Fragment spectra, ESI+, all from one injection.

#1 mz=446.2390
102.092 = 100.0 = C5H12NO+ / 446.240 = 47.8 = C21H36NO9+ (precursor) / 123.117 = 28.8 = C9H15+ / 145.049 = 16.4 = C6H9O4+ / 81.072 = 6.3 = C6H9+ / 246.137 = 6.2 / 281.087 = 6.0 = C10H17O9+ / 130.087 = 5.6 = C6H12NO2+ / 136.078 = 5.3 = C8H10NO+ / 128.109 = 5.0 / 152.074 = 4.5 / 375.087 = 4.5 / 103.092 = 4.3
Tentative composition C21H36NO9+. Confidence 0.52. RT 3.0 min.
Possible structures for C21H35NO9 [M+H]+ (probability): CC1(C)CC(OC(=O)CCC(=O)OCCOC(=O)CCC(=O)O)CC(C)(C)N1CCO (in silico): 0.21; other: 0.79

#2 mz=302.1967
102.092 = 100.0 = C5H12NO+ / 123.117 = 46.5 = C9H15+ / 302.197 = 23.8 = C15H28NO5+ (precursor) / 81.071 = 11.3 = C6H9+ / 84.080 = 9.4 = C5H10N+ / 128.106 = 7.7 = C7H14NO+ / 103.095 = 6.4 / 95.086 = 6.1 = C7H11+ / 124.120 = 3.5 / 85.066 = 2.3
Tentatively CC1(C)CC(OC(=O)CCC(=O)O)CC(C)(C)N1CCO (C15H27NO5, [M+H]+). Confidence 0.65. RT 1.1 min.
Possible structures for C15H27NO5 [M+H]+ (probability): CC1(C)CC(OC(=O)CCC(=O)O)CC(C)(C)N1CCO: 0.65; CC1(C)CC(O)CC(C)(C)N1CCOC(=O)CCC(=O)O: 0.05; CCON1C(C)(C)CC(OC(=O)CCC(=O)O)CC1(C)C: 0.04; CC(O)N1C(C)(C)CC(OC(=O)CCC(=O)O)CC1(C)C: 0.03; other: 0.23

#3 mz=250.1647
136.062 = 100.0 = C4H10NO4+ / 137.046 = 84.2 = C4H9O5+ / 232.155 = 29.1 = C11H22NO4+ / 176.092 = 18.3 = C7H14NO4+ / 170.119 = 10.5 = C9H16NO2+ / 158.079 = 7.1 / 97.028 = 6.7 = C5H5O2+ / 84.044 = 6.5 = C4H6NO+ / 95.062 = 6.3 / 144.069 = 5.7 / 203.082 = 5.4 / 110.032 = 5.3 / 152.070 = 4.9 = C8H10NO2+ / 162.103 = 4.9 / 214.143 = 4.7 = C11H20NO3+ / 144.046 = 4.7 / 119.036 = 4.6 / 205.037 = 4.4
Tentative composition C11H24NO5+. This scan alone may not settle the call. Confidence 0.73. RT 0.5 min.
Possible structures for C11H23NO5 [M+H]+ (probability): 1-butyl-2,6-bis(hydroxymethyl)piperidine-3,4,5-triol, CCCCN1C(CO)C(O)C(O)C(O)C1CO: 0.20; other: 0.80

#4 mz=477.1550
423.123 = 100.0 = C27H19O5+ / 424.125 = 45.1 / 413.139 = 31.6 = C26H21O5+ / 395.128 = 20.4 = C26H19O4+ / 441.127 = 16.9 / 353.117 = 16.1 = C24H17O3+ / 385.048 = 13.2 / 381.115 = 12.4 = C25H17O4+ / 371.130 = 9.8 = C24H19O4+ / 123.043 = 9.4 / 396.134 = 8.6 / 251.069 = 7.4 / 442.138 = 7.1 / 425.136 = 6.7 / 136.061 = 6.3 / 367.126 = 6.3 / 459.145 = 5.8 = C27H23O7+ / 377.123 = 5.6 = C19H21O8+
Ion C27H25O8+, likely [M+H]+ of C27H24O8; structure open. Confidence 0.86. RT 3.9 min.

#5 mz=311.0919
247.076 = 100.0 = C17H11O2+ / 107.050 = 18.3 = C7H7O+ / 219.082 = 18.1 = C16H11O+ / 248.079 = 17.6 / 265.086 = 15.8 = C17H13O3+ / 237.092 = 11.4 = C16H13O2+ / 145.066 = 8.1 = C10H9O+ / 191.087 = 6.2 = C15H11+ / 311.091 = 5.2 = C18H15O5+ (precursor) / 275.071 = 5.0 = C18H11O3+ / 211.074 = 4.9 / 121.029 = 4.2 = C7H5O2+ / 209.097 = 4.0 = C15H13O+ / 249.089 = 4.0 / 221.097 = 4.0 / 220.083 = 3.7 / 147.045 = 3.6 / 231.081 = 3.2
Ion C18H15O5+, likely [M+H]+ of C18H14O5; structure open. Confidence 0.88. RT 3.5 min.

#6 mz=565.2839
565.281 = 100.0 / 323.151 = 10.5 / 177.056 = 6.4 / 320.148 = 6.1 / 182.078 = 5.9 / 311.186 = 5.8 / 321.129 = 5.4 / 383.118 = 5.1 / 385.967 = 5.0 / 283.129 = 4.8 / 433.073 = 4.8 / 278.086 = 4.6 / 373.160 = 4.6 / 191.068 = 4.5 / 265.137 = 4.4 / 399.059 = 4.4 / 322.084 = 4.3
Ion formula C24H46NaO13+; adduct and structure open. This ion alone may not settle the call. RT 3.3 min.

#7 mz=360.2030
128.071 = 100.0 = C6H10NO2+ / 156.066 = 35.8 = C7H10NO3+ / 174.076 = 21.3 = C7H12NO4+ / 129.076 = 9.7 / 110.061 = 8.9 = C6H8NO+ / 201.125 = 7.9 / 86.097 = 7.0 = C5H12N+ / 101.059 = 5.8 = C5H9O2+ / 156.105 = 4.2 / 183.084 = 3.8 / 326.195 = 3.4 / 125.091 = 3.3 / 100.078 = 3.2 / 175.076 = 3.0 / 126.092 = 2.8 / 141.099 = 2.7 / 123.045 = 2.6 / 283.086 = 2.6
Ion C17H30NO7+, likely [M+H]+ of C17H29NO7; structure open. Confidence 0.86. RT 3.1 min.

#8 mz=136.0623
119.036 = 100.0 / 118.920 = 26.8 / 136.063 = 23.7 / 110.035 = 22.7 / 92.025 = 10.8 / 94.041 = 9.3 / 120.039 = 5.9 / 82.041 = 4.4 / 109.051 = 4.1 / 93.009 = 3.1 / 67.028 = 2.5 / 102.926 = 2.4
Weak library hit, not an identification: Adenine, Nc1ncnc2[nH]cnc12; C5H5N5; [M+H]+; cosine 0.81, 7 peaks. No formula scored well. Neutral losses: NH3 to 119.036. RT 0.3 min.

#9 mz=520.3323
133.087 = 100.0 = C6H13O3+ (piece *CCOCCOCCO) / 89.059 = 60.4 = C4H9O2+ (piece *CCOCCO) / 177.112 = 52.4 = C8H17O4+ (piece *CCOCCOCCOCCO) / 279.122 = 28.3 = C15H19O5+ / 277.103 = 26.3 / 503.312 = 24.3 = C22H47O12+ / 317.126 = 21.6 / 148.049 = 20.8 / 387.099 = 19.8 / 283.051 = 19.5 / 299.121 = 19.0
Likely undecaethylene glycol, OCCOCCOCCOCCOCCOCCOCCOCCOCCOCCOCCO (C22H46O12, [M+NH4]+). Confidence 0.78. RT 3.3 min.
Possible structures for C22H46O12 [M+NH4]+ (probability): undecaethylene glycol, OCCOCCOCCOCCOCCOCCOCCOCCOCCOCCOCCO: 0.78; other: 0.22

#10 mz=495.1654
423.124 = 100.0 = C27H19O5+ / 424.126 = 32.7 / 413.141 = 21.5 = C26H21O5+ / 395.129 = 20.7 = C26H19O4+ / 459.145 = 12.8 = C27H23O7+ / 441.134 = 9.6 = C27H21O6+ / 414.142 = 7.8 / 251.073 = 7.5 = C16H11O3+ / 371.127 = 7.2 = C24H19O4+ / 425.128 = 6.5 / 367.134 = 5.3 = C25H19O3+ / 381.112 = 4.9 = C25H17O4+ / 353.116 = 4.4 = C24H17O3+ / 460.148 = 4.4 / 405.112 = 4.4 = C27H17O4+ / 396.132 = 3.8 / 368.135 = 2.9 / 377.121 = 2.9
Tentative composition C27H27O9+. Confidence 0.52. RT 3.9 min.

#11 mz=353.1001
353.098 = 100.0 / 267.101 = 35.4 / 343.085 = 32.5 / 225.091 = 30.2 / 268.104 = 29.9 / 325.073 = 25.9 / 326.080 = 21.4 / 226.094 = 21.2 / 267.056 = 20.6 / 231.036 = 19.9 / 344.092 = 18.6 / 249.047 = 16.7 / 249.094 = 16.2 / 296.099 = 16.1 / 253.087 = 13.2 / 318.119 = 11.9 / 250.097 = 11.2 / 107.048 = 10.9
Tentative composition C18H18NaO6+. This scan alone may not settle the call. RT 3.7 min.

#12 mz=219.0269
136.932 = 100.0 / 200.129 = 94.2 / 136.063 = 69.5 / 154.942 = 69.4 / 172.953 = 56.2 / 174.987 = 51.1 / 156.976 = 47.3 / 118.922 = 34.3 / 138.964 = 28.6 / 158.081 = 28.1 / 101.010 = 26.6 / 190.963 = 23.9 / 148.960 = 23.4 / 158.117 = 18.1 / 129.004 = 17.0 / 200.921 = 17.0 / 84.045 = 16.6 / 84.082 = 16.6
Likely inorganic or metal-containing ion. This scan alone may not settle the call. Confidence 0.78. RT 0.3 min.

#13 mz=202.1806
102.092 = 100.0 = C5H12NO+ / 202.180 = 27.9 = C11H24NO2+ (precursor) / 142.086 = 20.6 / 84.081 = 19.4 = C5H10N+ / 156.975 = 12.4 / 85.065 = 12.3 = C5H9O+ / 186.114 = 10.0 / 174.985 = 9.2 / 138.965 = 5.0 / 103.095 = 5.0 / 100.077 = 4.7 = C5H10NO+ / 123.117 = 4.4 = C9H15+ / 126.092 = 4.3 / 81.071 = 3.3 / 114.092 = 3.3 / 179.991 = 3.3 / 82.066 = 2.6 / 120.953 = 2.5
Tentatively 4-Hydroxy-1-(2-hydroxyethyl)-2,2,6,6-tetramethylpiperidine, CC1(C)CC(O)CC(C)(C)N1CCO (C11H23NO2, [M+H]+). Confidence 0.51. RT 0.3 min.
Possible structures for C11H23NO2 [M+H]+ (probability): 4-Hydroxy-1-(2-hydroxyethyl)-2,2,6,6-tetramethylpiperidine, CC1(C)CC(O)CC(C)(C)N1CCO: 0.51; 1-(2-hydroxyethyl)-2,2,5,5-tetramethylpiperidin-4-ol, CC1(C)CN(CCO)C(C)(C)CC1O: 0.03; other: 0.46

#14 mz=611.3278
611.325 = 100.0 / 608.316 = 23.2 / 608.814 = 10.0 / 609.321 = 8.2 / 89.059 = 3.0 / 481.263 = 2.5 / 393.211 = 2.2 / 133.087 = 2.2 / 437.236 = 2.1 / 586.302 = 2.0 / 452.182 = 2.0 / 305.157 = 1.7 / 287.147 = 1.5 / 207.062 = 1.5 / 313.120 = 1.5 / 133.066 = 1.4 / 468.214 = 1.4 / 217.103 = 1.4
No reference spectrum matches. No formula scored well. By mass alone: 89.059 C4H9O2+. RT 3.9 min.

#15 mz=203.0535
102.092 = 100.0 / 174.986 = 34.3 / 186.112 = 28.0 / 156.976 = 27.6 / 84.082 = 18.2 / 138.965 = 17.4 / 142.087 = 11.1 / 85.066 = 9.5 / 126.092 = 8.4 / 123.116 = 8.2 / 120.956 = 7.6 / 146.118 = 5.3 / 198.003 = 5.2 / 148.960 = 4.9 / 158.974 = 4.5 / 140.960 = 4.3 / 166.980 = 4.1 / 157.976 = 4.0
Likely inorganic or metal-containing ion. This scan alone may not settle the call. Confidence 0.78. RT 0.2 min.

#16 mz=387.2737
205.132 = 100.0 = C10H18N2NaO+ / 178.120 = 25.0 = C9H17NNaO+ / 206.134 = 14.5 / 367.025 = 6.7 / 267.102 = 6.3 / 343.091 = 6.2 / 385.215 = 5.8 / 373.086 = 5.4 / 339.031 = 5.1 / 361.091 = 4.4 / 321.016 = 4.2 / 369.071 = 3.7 / 249.096 = 3.5 / 295.099 = 3.5 / 249.047 = 3.2 / 225.092 = 3.0 / 221.098 = 3.0 / 218.037 = 2.8
Ion formula C20H36N4NaO2+; adduct and structure open. This scan alone may not settle the call. Confidence 0.96. RT 3.7 min.

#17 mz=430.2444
216.124 = 100.0 = C10H18NO4+ / 159.066 = 51.4 = C7H11O4+ (piece *CCOC(=O)CCC(=O)OC) / 217.127 = 25.6 / 115.039 = 22.1 = C5H7O3+ (piece *C(=O)CCC(=O)OC) / 123.117 = 19.0 = C9H15+ / 430.244 = 15.0 = C21H36NO8+ (precursor) / 176.094 = 10.5 / 242.140 = 8.2 = C12H20NO4+ / 99.043 = 7.8 = C5H7O2+ / 395.072 = 6.4 / 102.090 = 5.7 = C5H12NO+ / 160.068 = 5.5 / 237.092 = 5.3 / 84.082 = 5.1 = C5H10N+ tetrahydropyridinium (piperidine type) / 154.087 = 5.1 = C8H12NO2+ / 373.078 = 5.0 / 218.130 = 4.5 / 327.055 = 4.4
Likely COC(=O)CCC(=O)OCCN1C(C)(C)CC(OC(=O)CCC(=O)OC)CC1(C)C (C21H35NO8, [M+H]+). Confidence 0.76. RT 3.5 min.
Possible structures for C21H35NO8 [M+H]+ (probability): COC(=O)CCC(=O)OCCN1C(C)(C)CC(OC(=O)CCC(=O)OC)CC1(C)C: 0.76; other: 0.24

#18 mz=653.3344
653.336 = 100.0 = C28H54NaO15+ (precursor) / 337.164 = 5.9 / 325.105 = 5.5 / 265.095 = 5.1 = C10H17O8+ / 341.153 = 4.3 / 237.087 = 4.1 / 306.153 = 3.7 / 415.187 = 3.6 / 348.125 = 3.6
Ion C28H54NaO15+, likely [M+Na]+ of C28H54O15; structure open. This ion alone may not settle the call. Confidence 0.75. RT 3.5 min.

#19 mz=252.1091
136.062 = 100.0 = C5H6N5+ / 136.932 = 30.4 / 137.048 = 30.1 / 154.943 = 15.5 / 186.111 = 15.3 / 153.041 = 11.7 = C5H5N4O2+ / 156.975 = 11.3 / 118.921 = 11.1 / 201.002 = 11.0 / 174.986 = 10.7 / 216.087 = 10.3 / 168.102 = 8.3 / 150.055 = 7.5 = C8H8NO2+ / 214.107 = 7.5 / 172.951 = 7.2 / 175.987 = 7.0 / 119.035 = 6.9 = C5H3N4+ / 156.068 = 6.8
Ion C10H14N5O3+, likely [M+H]+ of C10H13N5O3; structure open. Confidence 0.90. RT 0.3 min.
Possible structures for C10H13N5O3 [M+H]+ (probability): cordycepin, Nc1ncnc2c1ncn2C1OC(CO)CC1O: 0.10; 5'-deoxyadenosine, CC1OC(n2cnc3c(N)ncnc32)C(O)C1O: 0.03; other: 0.87

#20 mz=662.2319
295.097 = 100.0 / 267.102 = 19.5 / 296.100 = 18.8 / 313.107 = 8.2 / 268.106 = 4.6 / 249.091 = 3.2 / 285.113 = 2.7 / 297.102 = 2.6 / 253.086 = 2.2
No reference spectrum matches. Candidate ion formulas, none certain: C28H40NO17+ 0.41. RT 3.7 min.

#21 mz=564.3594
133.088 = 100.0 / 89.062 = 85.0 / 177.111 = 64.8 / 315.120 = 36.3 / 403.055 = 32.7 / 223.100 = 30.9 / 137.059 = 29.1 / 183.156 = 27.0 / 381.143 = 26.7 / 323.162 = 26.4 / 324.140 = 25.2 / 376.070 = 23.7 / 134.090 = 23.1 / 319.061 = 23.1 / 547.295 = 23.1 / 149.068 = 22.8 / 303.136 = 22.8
Tentative composition C24H54NO13+. Some main peaks are unassigned, so the spectrum may be mixed. RT 3.4 min.

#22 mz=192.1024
192.102 = 100.0 = C11H14NO2+ (precursor) / 150.092 = 72.4 = C9H12NO+ / 134.061 = 42.0 = C8H8NO+ / 135.046 = 26.7 / 108.080 = 24.6 = C7H10N+ / 181.074 = 23.5 / 107.073 = 14.3 / 107.052 = 11.9 / 106.067 = 11.6 / 146.059 = 10.9 / 122.062 = 9.9 = C7H8NO+ / 164.072 = 6.8 = C9H10NO2+ / 132.910 = 6.0 / 105.073 = 5.7 / 116.932 = 5.3 / 149.079 = 4.7 / 132.085 = 4.6 / 128.050 = 4.5 = C9H6N+
Ion formula C11H14NO2+; adduct and structure open. This scan alone may not settle the call. Confidence 0.98. RT 2.6 min.

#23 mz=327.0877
263.072 = 100.0 = C17H11O3+ / 281.080 = 27.8 = C17H13O4+ / 235.076 = 24.8 = C16H11O2+ / 264.073 = 24.7 / 253.086 = 21.6 = C16H13O3+ / 123.042 = 18.0 / 237.091 = 11.9 = C16H13O2+ / 195.081 = 11.3 = C14H11O+ / 291.069 = 10.4 = C18H11O4+ / 211.077 = 9.4 = C14H11O2+ / 282.089 = 8.0 / 147.045 = 7.5 = C9H7O2+ / 219.076 = 7.4 / 161.061 = 6.3 = C10H9O2+ / 207.081 = 6.3 = C15H11O+ / 225.092 = 6.1 = C15H13O2+ / 209.090 = 6.0 / 265.082 = 5.8
Ion C18H15O6+, likely [M+H]+ of C18H14O6; structure open. Confidence 0.84. RT 3.0 min.

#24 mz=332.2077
272.185 = 100.0 = C14H26NO4+ / 332.208 = 24.6 / 137.096 = 21.0 = C9H13O+ / 273.189 = 12.8 / 236.167 = 10.0 = C14H22NO2+ / 100.075 = 9.0 = C5H10NO+ / 154.124 = 7.7 = C9H16NO+ / 101.060 = 7.0 = C5H9O2+ / 172.134 = 6.3 = C9H18NO2+ / 119.089 = 4.8 / 330.227 = 4.7 / 312.217 = 4.1 / 107.050 = 4.0 / 247.077 = 4.0 / 112.075 = 3.7 / 330.202 = 3.6 / 131.047 = 2.9 / 195.034 = 2.9
Ion C16H30NO6+, likely [M+H]+ of C16H29NO6; structure open. Confidence 0.76. RT 3.1 min.

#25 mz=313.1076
267.102 = 100.0 = C17H15O3+ / 249.091 = 67.1 = C17H13O2+ / 225.091 = 60.6 = C15H13O2+ / 221.096 = 41.0 = C16H13O+ / 207.081 = 25.6 = C15H11O+ / 295.097 = 21.3 = C18H15O4+ / 277.086 = 19.3 = C18H13O3+ / 268.104 = 16.4 / 173.060 = 15.4 = C11H9O2+ / 107.049 = 14.7 = C7H7O+ / 210.067 = 14.2 / 250.094 = 13.9 / 179.085 = 11.0 = C14H11+ / 253.086 = 9.9 = C16H13O3+ / 145.065 = 9.5 = C10H9O+ / 197.097 = 9.2 = C14H13O+ / 239.108 = 9.1 = C16H15O2+ / 226.094 = 8.9
Ion C18H17O5+, likely [M+H]+ of C18H16O5; structure open. Confidence 0.90. RT 3.8 min.

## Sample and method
Organism or sample type: Rhinoceros unicornis
MS platform: maXis
Study design: Fecal extracts from rhinoceros were analysed by LC-MS/MS before and after fecal microbiota transplant (FMT).
Material: feces
Method: maXis C18 UHPLC positive
Extract: methanol
Data set: SD Zoo - Rhino FMT - Maxis
Accession: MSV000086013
